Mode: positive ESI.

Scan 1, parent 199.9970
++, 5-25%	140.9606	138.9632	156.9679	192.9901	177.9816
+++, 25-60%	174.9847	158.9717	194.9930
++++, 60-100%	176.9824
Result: Reads as inorganic or metal-containing ion. Estimated probability 0.80. It comes off at 5.2 min.

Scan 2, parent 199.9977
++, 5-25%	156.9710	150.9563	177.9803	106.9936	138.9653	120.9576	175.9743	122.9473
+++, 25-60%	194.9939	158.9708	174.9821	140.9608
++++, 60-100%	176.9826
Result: Reads as inorganic or metal-containing ion. Estimated probability 0.80. It comes off at 5.7 min.

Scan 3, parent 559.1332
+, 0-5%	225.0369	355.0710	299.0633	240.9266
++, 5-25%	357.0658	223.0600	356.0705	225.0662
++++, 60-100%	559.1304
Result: Reads as siloxane background ion. This scan alone may not settle the call. Estimated probability 0.93. It comes off at 8.6 min.

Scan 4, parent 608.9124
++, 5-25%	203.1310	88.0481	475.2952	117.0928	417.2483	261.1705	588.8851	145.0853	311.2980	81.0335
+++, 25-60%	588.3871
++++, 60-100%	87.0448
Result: Reads as siloxane background ion. This scan alone may not settle the call. Estimated probability 0.92. It comes off at 9.1 min.

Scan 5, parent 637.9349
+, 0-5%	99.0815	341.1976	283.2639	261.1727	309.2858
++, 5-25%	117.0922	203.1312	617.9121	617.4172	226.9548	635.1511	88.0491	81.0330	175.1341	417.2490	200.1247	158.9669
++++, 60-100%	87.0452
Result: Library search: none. No confident formula. It comes off at 9.3 min.

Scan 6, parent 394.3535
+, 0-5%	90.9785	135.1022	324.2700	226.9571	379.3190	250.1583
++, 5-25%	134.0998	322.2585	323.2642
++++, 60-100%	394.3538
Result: Ion formula probably C21H48NO5+. The call may need more than this one scan. It comes off at 10.1 min.

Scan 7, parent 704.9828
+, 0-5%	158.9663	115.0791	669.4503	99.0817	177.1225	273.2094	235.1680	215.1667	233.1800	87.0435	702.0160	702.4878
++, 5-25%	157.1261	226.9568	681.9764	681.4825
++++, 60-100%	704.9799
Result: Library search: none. No confident formula. It comes off at 10.2 min.

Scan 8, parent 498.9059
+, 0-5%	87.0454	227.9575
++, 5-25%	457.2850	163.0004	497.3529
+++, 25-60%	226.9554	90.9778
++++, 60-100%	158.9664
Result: Reads as salt cluster ion (C7H3O10F6Na6+). Estimated probability 0.96. It comes off at 11.3 min.

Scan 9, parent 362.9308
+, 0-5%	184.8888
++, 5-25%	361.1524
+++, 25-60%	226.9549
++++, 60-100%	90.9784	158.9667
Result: Reads as inorganic or metal-containing ion. Estimated probability 0.80. It comes off at 11.4 min.

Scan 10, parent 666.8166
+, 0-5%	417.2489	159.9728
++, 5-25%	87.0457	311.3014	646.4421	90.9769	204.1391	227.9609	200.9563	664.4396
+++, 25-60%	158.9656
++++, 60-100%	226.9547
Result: Reads as inorganic or metal-containing ion. Estimated probability 0.80. It comes off at 11.4 min.

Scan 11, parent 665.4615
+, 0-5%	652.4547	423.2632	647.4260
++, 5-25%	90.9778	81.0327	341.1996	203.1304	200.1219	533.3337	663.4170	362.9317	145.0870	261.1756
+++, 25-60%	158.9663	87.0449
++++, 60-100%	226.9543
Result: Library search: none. No confident formula. It comes off at 11.5 min.

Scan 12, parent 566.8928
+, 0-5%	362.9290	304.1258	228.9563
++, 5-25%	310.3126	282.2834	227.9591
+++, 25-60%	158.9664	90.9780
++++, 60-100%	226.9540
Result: Reads as inorganic or metal-containing ion. Estimated probability 0.80. It comes off at 11.5 min.

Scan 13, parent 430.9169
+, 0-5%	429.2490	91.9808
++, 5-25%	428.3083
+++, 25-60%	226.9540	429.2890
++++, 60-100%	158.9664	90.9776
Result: Reads as salt cluster ion (C6H6O12Na7+). Estimated probability 0.84. It comes off at 11.6 min.

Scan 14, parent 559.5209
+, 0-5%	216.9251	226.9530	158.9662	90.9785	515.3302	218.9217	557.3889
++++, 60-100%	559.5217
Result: Ion formula C34H68N2NaO2+; adduct and structure open. Another ion of the same compound would help confirm this. It comes off at 11.6 min.

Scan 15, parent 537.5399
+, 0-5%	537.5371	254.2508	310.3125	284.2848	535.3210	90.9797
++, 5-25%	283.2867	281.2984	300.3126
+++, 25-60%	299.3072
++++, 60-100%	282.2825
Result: Ion formula C34H69N2O2+; adduct and structure open. Much of the strong signal is not assigned to this ion. It comes off at 11.7 min.

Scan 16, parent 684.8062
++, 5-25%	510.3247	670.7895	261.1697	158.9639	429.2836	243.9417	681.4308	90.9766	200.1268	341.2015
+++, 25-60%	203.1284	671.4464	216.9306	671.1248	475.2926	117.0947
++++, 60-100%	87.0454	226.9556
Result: Reads as inorganic or metal-containing ion. This scan alone may not settle the call. Estimated probability 0.78. It comes off at 11.7 min.

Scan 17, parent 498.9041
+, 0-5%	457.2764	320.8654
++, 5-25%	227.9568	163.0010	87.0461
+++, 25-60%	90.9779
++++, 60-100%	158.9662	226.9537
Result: Reads as salt cluster ion (C7H3O10F6Na6+). Estimated probability 0.96. It comes off at 11.9 min.

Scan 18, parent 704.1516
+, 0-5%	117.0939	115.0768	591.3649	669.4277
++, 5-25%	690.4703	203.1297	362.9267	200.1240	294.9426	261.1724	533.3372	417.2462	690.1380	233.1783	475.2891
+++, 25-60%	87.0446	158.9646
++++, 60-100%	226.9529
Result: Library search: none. Candidate ion formulas, none certain: C29H33F2NO15P+ 0.50. It comes off at 12.0 min.

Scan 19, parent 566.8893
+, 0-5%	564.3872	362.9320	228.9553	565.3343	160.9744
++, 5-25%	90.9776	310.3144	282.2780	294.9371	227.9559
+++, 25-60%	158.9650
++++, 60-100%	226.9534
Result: Reads as inorganic or metal-containing ion. Estimated probability 0.80. It comes off at 12.1 min.

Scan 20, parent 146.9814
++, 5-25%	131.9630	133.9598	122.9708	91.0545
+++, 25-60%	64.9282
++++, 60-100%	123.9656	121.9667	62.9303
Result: Reads as inorganic or metal-containing ion. Estimated probability 0.80. It comes off at 12.2 min.

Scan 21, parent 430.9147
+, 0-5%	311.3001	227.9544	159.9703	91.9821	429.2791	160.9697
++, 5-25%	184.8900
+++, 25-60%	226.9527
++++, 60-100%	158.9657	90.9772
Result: Reads as salt cluster ion (C6H6O12Na7+). Estimated probability 0.84. It comes off at 12.2 min.

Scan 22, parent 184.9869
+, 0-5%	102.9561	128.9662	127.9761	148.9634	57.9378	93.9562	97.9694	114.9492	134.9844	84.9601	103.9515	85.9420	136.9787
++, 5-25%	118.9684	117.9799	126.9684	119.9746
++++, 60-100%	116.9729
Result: Reads as inorganic or metal-containing ion. Estimated probability 0.80. It comes off at 12.2 min.

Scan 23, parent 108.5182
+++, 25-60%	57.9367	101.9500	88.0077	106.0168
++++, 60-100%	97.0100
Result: Reads as inorganic or metal-containing ion. This scan alone may not settle the call. Estimated probability 0.78. It comes off at 12.3 min.

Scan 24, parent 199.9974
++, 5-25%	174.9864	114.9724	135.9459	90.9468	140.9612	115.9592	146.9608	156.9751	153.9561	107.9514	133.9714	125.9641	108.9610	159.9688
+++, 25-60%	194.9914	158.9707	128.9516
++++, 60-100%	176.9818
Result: Reads as inorganic or metal-containing ion. Estimated probability 0.80. It comes off at 12.4 min.

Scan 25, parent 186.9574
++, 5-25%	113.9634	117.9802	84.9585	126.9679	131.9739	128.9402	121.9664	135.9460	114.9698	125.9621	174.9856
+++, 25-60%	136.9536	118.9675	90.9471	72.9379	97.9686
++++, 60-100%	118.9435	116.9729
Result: Reads as inorganic or metal-containing ion. Estimated probability 0.80. It comes off at 12.5 min.

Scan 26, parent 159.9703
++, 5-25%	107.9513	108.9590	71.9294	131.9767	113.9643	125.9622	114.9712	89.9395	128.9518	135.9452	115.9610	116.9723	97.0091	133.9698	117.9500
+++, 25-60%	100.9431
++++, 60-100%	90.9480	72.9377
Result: Reads as inorganic or metal-containing ion. Estimated probability 0.80. It comes off at 12.5 min.

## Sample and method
Organism: Mus musculus
Instrument: maXis
Preparation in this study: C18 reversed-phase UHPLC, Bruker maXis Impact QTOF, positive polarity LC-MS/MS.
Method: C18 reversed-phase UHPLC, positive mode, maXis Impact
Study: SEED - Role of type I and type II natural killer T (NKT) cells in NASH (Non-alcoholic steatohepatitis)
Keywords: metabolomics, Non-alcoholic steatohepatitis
